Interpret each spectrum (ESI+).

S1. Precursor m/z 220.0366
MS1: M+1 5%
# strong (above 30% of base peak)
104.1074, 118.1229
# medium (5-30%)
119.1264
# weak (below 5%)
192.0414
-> No formula scored well. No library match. Observed at 801 s. CE 30.

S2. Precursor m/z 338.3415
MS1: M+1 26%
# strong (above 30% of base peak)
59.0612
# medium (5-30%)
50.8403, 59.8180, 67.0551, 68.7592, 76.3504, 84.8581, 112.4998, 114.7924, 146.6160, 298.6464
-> Ion formula C22H44NO+; adduct and structure open. A better scan would help confirm this. Much of the strong signal is not assigned to this ion. Observed at 802 s. CE 30.

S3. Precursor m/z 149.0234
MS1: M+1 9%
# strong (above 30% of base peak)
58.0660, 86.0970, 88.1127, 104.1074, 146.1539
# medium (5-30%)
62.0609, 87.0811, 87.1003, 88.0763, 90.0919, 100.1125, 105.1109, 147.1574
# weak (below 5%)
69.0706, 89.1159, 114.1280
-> No formula scored well. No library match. Observed at 798 s. CE 30.

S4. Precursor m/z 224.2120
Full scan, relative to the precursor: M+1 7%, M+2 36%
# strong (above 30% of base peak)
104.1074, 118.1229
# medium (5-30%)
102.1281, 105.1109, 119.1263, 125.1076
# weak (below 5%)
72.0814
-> Ion formula C13H26N3+; adduct and structure open. Another ion of the same compound would help confirm this. Much of the strong signal is not assigned to this ion. Observed at 796 s. CE 30.

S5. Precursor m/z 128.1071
# strong (above 30% of base peak)
58.0660 [C3H8N+ (loss of C4H6O)], 88.1126
# medium (5-30%)
56.0504 [C3H6N+ (loss of C4H8O)], 70.0659 [C4H8N+ (loss of C3H6O)], 72.0815 [C4H10N+ (loss of C3H4O)]
# weak (below 5%)
59.0693, 99.0809 [C6H11O+ (loss of CH3N)], 110.0967, 128.1071 [C7H14NO+ precursor]
-> Ion C7H14NO+, likely [M+H]+ of C7H13NO; structure open. The spectrum may be mixed. Observed at 794 s. CE 30.

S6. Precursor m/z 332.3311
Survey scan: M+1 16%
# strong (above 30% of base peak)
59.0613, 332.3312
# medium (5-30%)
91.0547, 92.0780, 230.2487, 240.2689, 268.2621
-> Ion formula C23H42N+; adduct and structure open. Much of the strong signal is not assigned to this ion. Observed at 803 s. CE 30.

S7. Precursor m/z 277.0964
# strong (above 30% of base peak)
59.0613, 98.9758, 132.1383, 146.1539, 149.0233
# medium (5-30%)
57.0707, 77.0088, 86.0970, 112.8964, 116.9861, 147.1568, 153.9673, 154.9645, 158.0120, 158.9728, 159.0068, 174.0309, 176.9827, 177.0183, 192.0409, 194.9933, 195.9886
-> Small ions: 86.0970 C5H12N+. No formula scored well. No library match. The spectrum may be mixed. Observed at 800 s. CE 30.

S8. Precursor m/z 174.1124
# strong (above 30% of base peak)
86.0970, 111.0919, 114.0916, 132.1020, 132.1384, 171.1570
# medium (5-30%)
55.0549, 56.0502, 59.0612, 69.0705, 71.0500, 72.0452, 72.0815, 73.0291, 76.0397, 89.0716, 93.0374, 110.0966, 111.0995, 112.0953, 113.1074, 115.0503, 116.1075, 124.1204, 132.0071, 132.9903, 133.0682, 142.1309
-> Ion C8H16NO3+, likely [M+H]+ of C8H15NO3; structure open. Much of the strong signal is not assigned to this ion. The spectrum may be mixed. Observed at 796 s. CE 30.

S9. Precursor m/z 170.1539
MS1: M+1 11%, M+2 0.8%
# strong (above 30% of base peak)
71.0863 [C5H11+ (loss of C5H9NO)], 72.0815 [C4H10N+ (loss of C6H10O)], 86.0970 [C5H12N+ (loss of C5H8O)], 100.1125 [C6H14N+ (loss of C4H6O)], 110.0967 [C7H12N+ (loss of C3H8O)], 111.0921, 123.1170 [C9H15+ (loss of CH5NO)], 141.1273 [C9H17O+ (loss of CH3N)], 170.1538 [C10H20NO+ precursor]
# medium (5-30%)
55.0551 [C4H7+], 57.0708 [C4H9+], 70.0659 [C4H8N+], 83.0862 [C6H11+ (loss of C4H9NO)], 84.0814 [C5H10N+ (loss of C5H10O)], 98.0969 [C6H12N+ (loss of C4H8O)], 142.1308
# weak (below 5%)
56.0504 [C3H6N+], 58.0660 [C3H8N+], 69.0706 [C5H9+], 72.0452 [C3H6NO+ (loss of C7H14)], 81.0705 [C6H9+ (loss of C4H11NO)], 87.1002, 99.0920, 101.1156, 112.1121 [C7H14N+ (loss of C3H6O)], 124.1202, 127.1231, 167.1541
-> Ion C10H20NO+, likely [M+H]+ of C10H19NO; structure open. Observed at 798 s. CE 30.

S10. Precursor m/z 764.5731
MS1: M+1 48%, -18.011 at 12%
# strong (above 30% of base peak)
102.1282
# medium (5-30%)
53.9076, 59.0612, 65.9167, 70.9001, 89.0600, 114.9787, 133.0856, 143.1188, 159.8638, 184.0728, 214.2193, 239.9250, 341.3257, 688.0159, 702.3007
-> Small ions: 143.1188 C7H15N2O+, 102.1282 C6H16N+, 89.0600 C4H9O2+. No formula scored well. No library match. Observed at 794 s. CE 30.

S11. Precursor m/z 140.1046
# strong (above 30% of base peak)
58.0660 [C3H8N+ (loss of C3H7NaO)], 72.0815 [C4H10N+ (loss of C2H5NaO)]
# medium (5-30%)
56.0504 [C3H6N+ (loss of C3H9NaO)], 57.0708 [C4H9+ (loss of C2H6NNaO)], 70.0659 [C4H8N+ (loss of C2H7NaO)], 84.0814 [C5H10N+ (loss of CH5NaO)], 102.1280
# weak (below 5%)
59.0693, 86.0970, 124.1121
-> Ion formula probably C6H15NNaO+. The spectrum may be mixed. Observed at 794 s. CE 30.
Chance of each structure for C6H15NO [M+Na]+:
  10% N,N-Diethylethanolamine, CCN(CC)CCO
  90% other

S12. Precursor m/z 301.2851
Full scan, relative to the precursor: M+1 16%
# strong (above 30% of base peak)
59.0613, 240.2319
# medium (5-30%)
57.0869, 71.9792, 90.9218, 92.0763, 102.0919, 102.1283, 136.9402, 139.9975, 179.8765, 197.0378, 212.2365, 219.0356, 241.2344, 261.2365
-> Small ions: 102.1283 C6H16N+, 102.0919 C5H12NO+. No formula scored well. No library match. Observed at 803 s. CE 30.

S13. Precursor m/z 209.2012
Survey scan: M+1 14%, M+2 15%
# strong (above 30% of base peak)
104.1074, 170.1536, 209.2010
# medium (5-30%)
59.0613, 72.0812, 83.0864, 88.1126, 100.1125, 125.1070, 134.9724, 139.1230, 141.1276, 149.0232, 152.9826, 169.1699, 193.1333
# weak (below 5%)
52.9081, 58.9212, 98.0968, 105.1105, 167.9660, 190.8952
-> Ion formula probably C13H25N2+. This spectrum alone may not be enough to confirm it. Much of the strong signal is not assigned to this ion. Observed at 797 s. CE 30.

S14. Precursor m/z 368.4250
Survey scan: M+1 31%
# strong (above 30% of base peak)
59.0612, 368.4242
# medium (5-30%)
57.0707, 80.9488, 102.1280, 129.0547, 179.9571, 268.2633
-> Small ions: 129.0547 C6H9O3+, 102.1280 C6H16N+. No formula scored well. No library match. Observed at 803 s. CE 30.

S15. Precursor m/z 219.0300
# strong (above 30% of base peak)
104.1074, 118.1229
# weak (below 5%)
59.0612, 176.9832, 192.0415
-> No formula scored well. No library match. The spectrum may be mixed. Observed at 801 s. CE 30.

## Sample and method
Species: Homo sapiens
MS platform: Thermo Q Exactive Orbitrap
This injection: genotype: IFITM3 overexpression; strain: THP1; material: cultured cells; chromatography: Reversed phase; ACQUITY UPLC HSS T3 (150 x 2.1mm,1.8um); group: THP1 Oe-IFITM3
Title: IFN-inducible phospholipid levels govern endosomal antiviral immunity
